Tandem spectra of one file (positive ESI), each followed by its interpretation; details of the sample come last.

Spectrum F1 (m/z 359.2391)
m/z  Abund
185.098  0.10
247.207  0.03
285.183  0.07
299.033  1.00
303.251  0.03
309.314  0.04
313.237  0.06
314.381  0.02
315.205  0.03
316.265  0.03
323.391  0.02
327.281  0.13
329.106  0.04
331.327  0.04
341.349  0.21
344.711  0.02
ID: Reads as siloxane background ion. A better scan would help confirm this. RT 714 s.

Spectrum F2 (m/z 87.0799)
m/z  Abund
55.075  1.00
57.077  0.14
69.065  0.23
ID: Composition C5H11O+; not identified further. A better scan would help confirm this. Some main peaks are unassigned, so the spectrum may be mixed. RT 714 s.

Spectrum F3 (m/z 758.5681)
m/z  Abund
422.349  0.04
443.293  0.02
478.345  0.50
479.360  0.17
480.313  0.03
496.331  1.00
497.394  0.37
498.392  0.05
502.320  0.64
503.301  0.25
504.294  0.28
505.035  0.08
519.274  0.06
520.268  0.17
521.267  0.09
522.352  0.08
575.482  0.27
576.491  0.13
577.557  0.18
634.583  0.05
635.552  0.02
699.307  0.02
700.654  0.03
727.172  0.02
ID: Tentative composition C42H81NO8P+. A better scan would help confirm this. RT 714 s.

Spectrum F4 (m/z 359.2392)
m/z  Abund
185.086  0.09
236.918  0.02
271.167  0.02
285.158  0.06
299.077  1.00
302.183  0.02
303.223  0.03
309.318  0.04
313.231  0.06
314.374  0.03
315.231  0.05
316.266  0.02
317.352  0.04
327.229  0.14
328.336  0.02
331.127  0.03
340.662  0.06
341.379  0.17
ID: Reads as siloxane background ion. A better scan would help confirm this. RT 715 s.

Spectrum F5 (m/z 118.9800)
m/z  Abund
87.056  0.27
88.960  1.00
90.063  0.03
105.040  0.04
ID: Reads as inorganic or metal-containing ion. A better scan would help confirm this. RT 715 s.

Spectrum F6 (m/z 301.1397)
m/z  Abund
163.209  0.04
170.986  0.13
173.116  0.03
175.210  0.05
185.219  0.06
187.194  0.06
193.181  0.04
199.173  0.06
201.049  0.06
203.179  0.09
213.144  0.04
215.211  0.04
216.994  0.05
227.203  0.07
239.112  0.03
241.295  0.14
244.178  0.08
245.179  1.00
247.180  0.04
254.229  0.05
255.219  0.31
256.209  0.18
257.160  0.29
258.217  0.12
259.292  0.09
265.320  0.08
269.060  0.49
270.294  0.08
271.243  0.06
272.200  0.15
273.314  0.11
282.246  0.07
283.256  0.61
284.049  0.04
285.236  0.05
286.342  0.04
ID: Tentative composition C16H22NaO4+. This ion alone may not settle the call. Some main peaks are unassigned, so the spectrum may be mixed. RT 715 s.

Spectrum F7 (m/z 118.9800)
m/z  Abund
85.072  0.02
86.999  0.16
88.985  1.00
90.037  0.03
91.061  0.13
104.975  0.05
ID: Reads as inorganic or metal-containing ion. A better scan would help confirm this. RT 716 s.

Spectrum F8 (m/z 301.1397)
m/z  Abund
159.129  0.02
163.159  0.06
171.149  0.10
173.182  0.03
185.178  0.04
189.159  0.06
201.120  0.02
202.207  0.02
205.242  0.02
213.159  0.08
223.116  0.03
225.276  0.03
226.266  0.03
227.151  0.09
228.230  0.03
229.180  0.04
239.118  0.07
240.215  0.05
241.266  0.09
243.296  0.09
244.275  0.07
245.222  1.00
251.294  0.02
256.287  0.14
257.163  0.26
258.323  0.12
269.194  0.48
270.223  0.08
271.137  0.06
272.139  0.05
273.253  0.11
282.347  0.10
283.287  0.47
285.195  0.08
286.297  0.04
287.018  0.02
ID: Tentative composition C16H22NaO4+. This ion alone may not settle the call. Some main peaks are unassigned, so the spectrum may be mixed. RT 716 s.

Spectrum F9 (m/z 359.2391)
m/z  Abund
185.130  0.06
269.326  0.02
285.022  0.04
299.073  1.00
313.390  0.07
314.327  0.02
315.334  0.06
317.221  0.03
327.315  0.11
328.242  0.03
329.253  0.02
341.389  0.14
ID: Reads as siloxane background ion. A better scan would help confirm this. RT 716 s.

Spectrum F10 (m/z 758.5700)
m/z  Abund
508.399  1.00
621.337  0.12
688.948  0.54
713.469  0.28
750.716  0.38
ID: Tentative composition C42H81NO8P+. RT 717 s.

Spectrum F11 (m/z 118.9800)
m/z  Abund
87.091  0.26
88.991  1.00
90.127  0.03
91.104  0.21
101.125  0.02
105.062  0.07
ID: Reads as inorganic or metal-containing ion. A better scan would help confirm this. RT 718 s.

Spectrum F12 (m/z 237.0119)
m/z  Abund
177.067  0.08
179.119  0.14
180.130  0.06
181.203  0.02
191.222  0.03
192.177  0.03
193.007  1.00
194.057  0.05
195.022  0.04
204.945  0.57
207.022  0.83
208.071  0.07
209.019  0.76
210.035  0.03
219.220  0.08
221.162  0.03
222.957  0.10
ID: Reads as inorganic or metal-containing ion. A better scan would help confirm this. RT 718 s.

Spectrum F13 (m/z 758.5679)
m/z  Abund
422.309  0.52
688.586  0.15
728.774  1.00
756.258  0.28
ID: Tentative composition C42H81NO8P+. RT 719 s.

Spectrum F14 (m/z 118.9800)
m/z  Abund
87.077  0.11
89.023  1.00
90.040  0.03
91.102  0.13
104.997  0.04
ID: Reads as inorganic or metal-containing ion. A better scan would help confirm this. RT 719 s.

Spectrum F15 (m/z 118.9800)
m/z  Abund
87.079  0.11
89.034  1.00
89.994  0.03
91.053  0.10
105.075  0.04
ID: Reads as inorganic or metal-containing ion. A better scan would help confirm this. RT 720 s.

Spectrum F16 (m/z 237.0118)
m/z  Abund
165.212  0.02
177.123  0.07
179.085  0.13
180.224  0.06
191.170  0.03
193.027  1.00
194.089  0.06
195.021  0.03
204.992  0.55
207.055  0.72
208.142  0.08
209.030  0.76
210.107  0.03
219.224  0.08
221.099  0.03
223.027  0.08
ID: Reads as inorganic or metal-containing ion. A better scan would help confirm this. RT 720 s.

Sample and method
Species: Homo sapiens
Mass spectrometer: LTQ Orbitrap Velos (Thermo Scientific)
Material: maternal plasma
Study: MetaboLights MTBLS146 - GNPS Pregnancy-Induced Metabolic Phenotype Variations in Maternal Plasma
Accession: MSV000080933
